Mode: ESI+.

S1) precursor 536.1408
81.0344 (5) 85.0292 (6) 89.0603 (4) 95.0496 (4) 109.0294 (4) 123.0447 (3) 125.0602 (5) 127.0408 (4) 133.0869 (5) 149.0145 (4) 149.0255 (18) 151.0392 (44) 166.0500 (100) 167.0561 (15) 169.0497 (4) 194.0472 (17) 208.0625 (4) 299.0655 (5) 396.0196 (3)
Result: Low-mass fragments fit 133.0869 C6H13O3+, 85.0292 C4H5O2+. Elutes at 194 s.

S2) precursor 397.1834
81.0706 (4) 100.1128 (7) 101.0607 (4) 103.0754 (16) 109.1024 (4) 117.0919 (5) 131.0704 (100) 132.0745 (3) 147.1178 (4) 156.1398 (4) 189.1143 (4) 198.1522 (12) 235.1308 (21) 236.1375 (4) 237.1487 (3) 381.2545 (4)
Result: Ion formula probably C18H30NaO8+. A better scan would help confirm this. Elutes at 194 s.
Peak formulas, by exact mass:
  m/z 103.0754 C5H11O2+
  m/z 117.0919 C6H13O2+
  m/z 131.0704 C6H11O3+
  m/z 147.1178 C11H15+
  m/z 235.1308 C12H20NaO3+

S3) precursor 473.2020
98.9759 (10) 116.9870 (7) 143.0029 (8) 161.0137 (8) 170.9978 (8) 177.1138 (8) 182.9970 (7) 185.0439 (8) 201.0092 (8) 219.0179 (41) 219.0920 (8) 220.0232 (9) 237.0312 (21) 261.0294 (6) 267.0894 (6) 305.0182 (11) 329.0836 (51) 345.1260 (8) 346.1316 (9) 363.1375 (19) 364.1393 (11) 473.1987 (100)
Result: The ion is C20H34NaO11+. This ion alone may not settle the call. Elutes at 205 s.

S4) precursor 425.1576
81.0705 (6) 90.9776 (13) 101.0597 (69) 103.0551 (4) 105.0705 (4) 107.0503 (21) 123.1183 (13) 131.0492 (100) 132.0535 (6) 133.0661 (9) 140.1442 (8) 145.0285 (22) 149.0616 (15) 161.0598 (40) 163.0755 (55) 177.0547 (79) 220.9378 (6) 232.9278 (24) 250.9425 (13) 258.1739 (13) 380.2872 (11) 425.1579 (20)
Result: Low-mass fragments fit 140.1442 C9H18N+, 81.0705 C6H9+. Elutes at 236 s.

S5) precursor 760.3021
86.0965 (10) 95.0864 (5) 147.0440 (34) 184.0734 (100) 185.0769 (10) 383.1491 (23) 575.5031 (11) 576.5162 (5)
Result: Low-mass fragments fit 95.0864 C7H11+, 86.0965 C5H12N+. Elutes at 278 s.

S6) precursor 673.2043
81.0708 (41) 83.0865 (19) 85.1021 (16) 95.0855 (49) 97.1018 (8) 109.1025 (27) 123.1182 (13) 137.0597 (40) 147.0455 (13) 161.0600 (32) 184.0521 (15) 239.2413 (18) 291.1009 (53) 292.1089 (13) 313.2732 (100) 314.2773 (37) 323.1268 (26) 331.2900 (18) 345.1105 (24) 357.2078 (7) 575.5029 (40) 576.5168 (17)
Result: C38H34NaO10+; most likely C38H34O10 as [M+Na]+. No structure assigned. A better scan would help confirm this. Elutes at 302 s.
Peak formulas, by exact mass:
  m/z 81.0708 C6H9+
  m/z 83.0865 C6H11+
  m/z 85.1021 C6H13+
  m/z 95.0855 C7H11+
  m/z 97.1018 C7H13+
  m/z 137.0597 C8H9O2+
  m/z 161.0600 C10H9O2+
  m/z 184.0521 C12H8O2+•
Possible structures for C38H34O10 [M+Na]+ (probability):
  COc1cc(C2Oc3c(OC)cc(C=CCOC(=O)C=Cc4ccc(O)cc4)cc3C2COC(=O)C=Cc2ccc(O)cc2)ccc1O (in silico) 0.10
  COc1cc(C2Oc3c(ccc(C=CCOC(=O)C=Cc4ccc(O)cc4)c3OC)C2COC(=O)C=Cc2ccc(O)cc2)ccc1O (in silico) 0.03
  not listed 0.87

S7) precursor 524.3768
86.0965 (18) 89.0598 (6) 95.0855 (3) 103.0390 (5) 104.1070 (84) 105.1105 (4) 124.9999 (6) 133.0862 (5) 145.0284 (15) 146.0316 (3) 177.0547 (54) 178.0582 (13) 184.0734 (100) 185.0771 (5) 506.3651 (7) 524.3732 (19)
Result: Low-mass fragments fit 104.1070 C5H14NO+, 103.0390 C4H7O3+, 89.0598 C4H9O2+, 86.0965 C5H12N+. Elutes at 324 s.

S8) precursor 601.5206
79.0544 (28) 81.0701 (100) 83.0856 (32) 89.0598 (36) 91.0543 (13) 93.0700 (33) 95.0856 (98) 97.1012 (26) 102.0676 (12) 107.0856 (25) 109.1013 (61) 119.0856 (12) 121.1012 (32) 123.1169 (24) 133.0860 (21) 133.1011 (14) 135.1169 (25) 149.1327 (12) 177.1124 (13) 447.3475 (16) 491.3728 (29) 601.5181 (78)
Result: Ion formula probably C39H69O4+. Elutes at 325 s.
Peak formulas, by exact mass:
  m/z 79.0544 C6H7+
  m/z 81.0701 C6H9+
  m/z 83.0856 C6H11+
  m/z 91.0543 C7H7+
  m/z 93.0700 C7H9+
  m/z 95.0856 C7H11+
  m/z 97.1012 C7H13+
  m/z 107.0856 C8H11+
  m/z 109.1013 C8H13+
  m/z 119.0856 C9H11+
  m/z 121.1012 C9H13+
  m/z 123.1169 C9H15+
  m/z 133.1011 C10H13+
  m/z 135.1169 C10H15+
  m/z 149.1327 C11H17+
  m/z 447.3475 C28H47O4+
  m/z 601.5181 C39H69O4+ (precursor)

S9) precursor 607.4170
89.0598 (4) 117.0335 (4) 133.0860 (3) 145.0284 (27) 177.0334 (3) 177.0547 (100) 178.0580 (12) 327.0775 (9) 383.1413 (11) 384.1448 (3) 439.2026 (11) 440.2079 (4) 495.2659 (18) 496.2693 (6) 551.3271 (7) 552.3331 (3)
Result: C35H59O8+; most likely C35H58O8 as [M+H]+. No structure assigned. A better scan would help confirm this. Elutes at 355 s.
Peak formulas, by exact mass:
  m/z 117.0335 C8H5O+
  m/z 145.0284 C9H5O2+
  m/z 177.0547 C10H9O3+
Possible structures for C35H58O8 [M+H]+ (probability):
  COc1cc(C=CC(=O)OCCCCCCCCCCCCCCCCCCCCCC(=O)OCC(O)CO)ccc1O (in silico) 0.16
  not listed 0.84

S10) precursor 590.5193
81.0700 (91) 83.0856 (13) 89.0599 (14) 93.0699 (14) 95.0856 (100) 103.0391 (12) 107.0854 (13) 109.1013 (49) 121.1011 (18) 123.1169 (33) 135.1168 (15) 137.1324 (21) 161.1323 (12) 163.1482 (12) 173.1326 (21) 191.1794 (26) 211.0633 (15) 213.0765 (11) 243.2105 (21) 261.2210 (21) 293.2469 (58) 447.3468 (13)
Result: Low-mass fragments fit 173.1326 C13H17+, 163.1482 C12H19+, 161.1323 C12H17+, 137.1324 C10H17+, 135.1168 C10H15+, 123.1169 C9H15+, 121.1011 C9H13+, 109.1013 C8H13+, 107.0854 C8H11+, 103.0391 C4H7O3+, 95.0856 C7H11+, 93.0699 C7H9+, 89.0599 C4H9O2+, 83.0856 C6H11+, 81.0700 C6H9+. Elutes at 368 s.

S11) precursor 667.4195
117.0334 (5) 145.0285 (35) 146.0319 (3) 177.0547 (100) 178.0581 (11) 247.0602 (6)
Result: Ion formula probably C40H59O8+. Elutes at 374 s.
Peak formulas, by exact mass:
  m/z 117.0334 C8H5O+
  m/z 145.0285 C9H5O2+
  m/z 177.0547 C10H9O3+
  m/z 247.0602 C13H11O5+

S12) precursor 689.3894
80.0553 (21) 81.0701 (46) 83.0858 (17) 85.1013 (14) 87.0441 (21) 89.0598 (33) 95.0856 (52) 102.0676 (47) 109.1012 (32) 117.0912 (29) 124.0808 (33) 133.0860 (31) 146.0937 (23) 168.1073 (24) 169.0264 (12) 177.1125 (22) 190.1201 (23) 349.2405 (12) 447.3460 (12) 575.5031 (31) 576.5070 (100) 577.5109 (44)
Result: Low-mass fragments fit 109.1012 C8H13+, 95.0856 C7H11+, 89.0598 C4H9O2+, 87.0441 C4H7O2+, 85.1013 C6H13+, 83.0858 C6H11+, 81.0701 C6H9+. Elutes at 374 s.

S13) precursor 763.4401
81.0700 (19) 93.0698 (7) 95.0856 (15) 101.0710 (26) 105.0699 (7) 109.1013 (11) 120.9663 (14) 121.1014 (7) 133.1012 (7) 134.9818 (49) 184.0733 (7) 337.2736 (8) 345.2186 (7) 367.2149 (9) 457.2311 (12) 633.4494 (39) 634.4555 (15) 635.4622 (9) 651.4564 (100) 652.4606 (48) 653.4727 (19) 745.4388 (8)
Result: Low-mass fragments fit 133.1012 C10H13+, 121.1014 C9H13+, 109.1013 C8H13+, 105.0699 C8H9+, 101.0710 C4H9N2O+, 95.0856 C7H11+, 93.0698 C7H9+, 81.0700 C6H9+. Elutes at 375 s.

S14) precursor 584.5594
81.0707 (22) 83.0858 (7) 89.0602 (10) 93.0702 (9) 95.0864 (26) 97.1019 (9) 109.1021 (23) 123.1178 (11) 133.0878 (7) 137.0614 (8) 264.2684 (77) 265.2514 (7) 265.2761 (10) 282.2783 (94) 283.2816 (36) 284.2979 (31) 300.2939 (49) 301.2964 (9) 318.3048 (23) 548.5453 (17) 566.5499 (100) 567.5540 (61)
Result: C36H74NO4+; most likely C36H73NO4 as [M+H]+. No structure assigned. Elutes at 385 s.
Peak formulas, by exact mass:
  m/z 81.0707 C6H9+
  m/z 83.0858 C6H11+
  m/z 93.0702 C7H9+
  m/z 95.0864 C7H11+
  m/z 97.1019 C7H13+
  m/z 109.1021 C8H13+
  m/z 123.1178 C9H15+
  m/z 264.2684 C18H34N+
  m/z 265.2514 C18H33O+
  m/z 282.2783 C18H36NO+
  m/z 566.5499 C36H72NO3+

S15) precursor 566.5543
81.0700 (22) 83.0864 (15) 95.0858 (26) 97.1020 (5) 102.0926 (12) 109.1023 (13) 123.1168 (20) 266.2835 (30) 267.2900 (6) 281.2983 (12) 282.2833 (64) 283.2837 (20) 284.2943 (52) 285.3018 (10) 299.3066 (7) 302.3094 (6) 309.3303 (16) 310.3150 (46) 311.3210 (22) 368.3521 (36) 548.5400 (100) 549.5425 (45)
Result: Tentatively the lipid Cer 36:1;O2 (C36H71NO3, [M+H]+). Elutes at 385 s.
Peak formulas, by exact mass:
  m/z 81.0700 C6H9+
  m/z 83.0864 C6H11+
  m/z 95.0858 C7H11+
  m/z 97.1020 C7H13+
  m/z 109.1023 C8H13+
  m/z 123.1168 C9H15+
  m/z 266.2835 C18H36N+
  m/z 284.2943 C18H38NO+
  m/z 368.3521 C23H46NO2+
  m/z 548.5400 C36H70NO2+

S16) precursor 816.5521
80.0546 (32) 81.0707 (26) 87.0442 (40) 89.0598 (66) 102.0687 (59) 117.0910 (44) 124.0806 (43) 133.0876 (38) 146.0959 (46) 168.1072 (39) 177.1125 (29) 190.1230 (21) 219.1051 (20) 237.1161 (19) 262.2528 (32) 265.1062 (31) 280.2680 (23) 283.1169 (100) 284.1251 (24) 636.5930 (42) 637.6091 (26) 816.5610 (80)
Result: Low-mass fragments fit 146.0959 C10H12N+, 89.0598 C4H9O2+, 87.0442 C4H7O2+, 81.0707 C6H9+. Elutes at 387 s.

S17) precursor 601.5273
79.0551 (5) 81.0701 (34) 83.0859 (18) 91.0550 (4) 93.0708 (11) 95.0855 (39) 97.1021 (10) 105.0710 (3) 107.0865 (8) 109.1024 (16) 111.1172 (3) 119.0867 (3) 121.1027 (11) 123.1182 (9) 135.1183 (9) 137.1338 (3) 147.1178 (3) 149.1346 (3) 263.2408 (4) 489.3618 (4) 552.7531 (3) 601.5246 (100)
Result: Low-mass fragments fit 147.1178 C11H15+, 111.1172 C8H15+, 107.0865 C8H11+, 105.0710 C8H9+, 97.1021 C7H13+, 95.0855 C7H11+, 93.0708 C7H9+, 91.0550 C7H7+, 83.0859 C6H11+, 81.0701 C6H9+, 79.0551 C6H7+. Elutes at 412 s.

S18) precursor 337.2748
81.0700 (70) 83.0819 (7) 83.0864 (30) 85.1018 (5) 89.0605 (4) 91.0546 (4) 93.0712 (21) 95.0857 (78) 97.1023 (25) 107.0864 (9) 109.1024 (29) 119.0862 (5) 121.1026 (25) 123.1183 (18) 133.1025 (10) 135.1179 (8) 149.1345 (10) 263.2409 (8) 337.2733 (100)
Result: Tentatively the lipid MG 18:2 (C21H38O4, [M+H-H2O]+). Elutes at 412 s.
Peak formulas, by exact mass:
  m/z 81.0700 C6H9+
  m/z 83.0864 C6H11+
  m/z 85.1018 C6H13+
  m/z 91.0546 C7H7+
  m/z 95.0857 C7H11+
  m/z 97.1023 C7H13+
  m/z 107.0864 C8H11+
  m/z 119.0862 C9H11+
  m/z 135.1179 C10H15+
  m/z 337.2733 C21H37O3+ (precursor)

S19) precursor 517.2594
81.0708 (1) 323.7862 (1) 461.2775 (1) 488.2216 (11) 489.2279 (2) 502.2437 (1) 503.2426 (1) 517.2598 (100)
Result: Ion formula probably C33H33N4O2+. Elutes at 415 s.
Peak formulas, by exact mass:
  m/z 81.0708 C6H9+
  m/z 488.2216 C31H28N4O2+•
  m/z 503.2426 C32H31N4O2+
  m/z 517.2598 C33H33N4O2+ (precursor)
Possible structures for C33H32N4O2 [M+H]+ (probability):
  C=Cc1c(C)c2cc3nc4c5c6[nH]c(cc7nc(cc1[nH]2)C(C)=C7CC)c(C)c6C(=O)C5=C(O)CCC4C3C 0.44
  not listed 0.56

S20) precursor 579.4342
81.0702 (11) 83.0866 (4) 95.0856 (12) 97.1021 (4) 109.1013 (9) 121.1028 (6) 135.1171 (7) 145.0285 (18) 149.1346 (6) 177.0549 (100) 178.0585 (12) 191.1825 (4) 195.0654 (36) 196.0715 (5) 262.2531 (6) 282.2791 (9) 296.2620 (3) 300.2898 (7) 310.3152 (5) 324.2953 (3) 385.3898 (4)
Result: Low-mass fragments fit 135.1171 C10H15+, 109.1013 C8H13+, 95.0856 C7H11+, 81.0702 C6H9+. Elutes at 417 s.

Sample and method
Organism: Zea mays
Acquired on: Q-Exactive
Preparation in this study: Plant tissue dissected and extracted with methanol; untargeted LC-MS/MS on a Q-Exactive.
Sample: material: corn plant tissue; treatment: untreated control; extract: methanol
Project: Corn-Bacillus Interaction V
Accession: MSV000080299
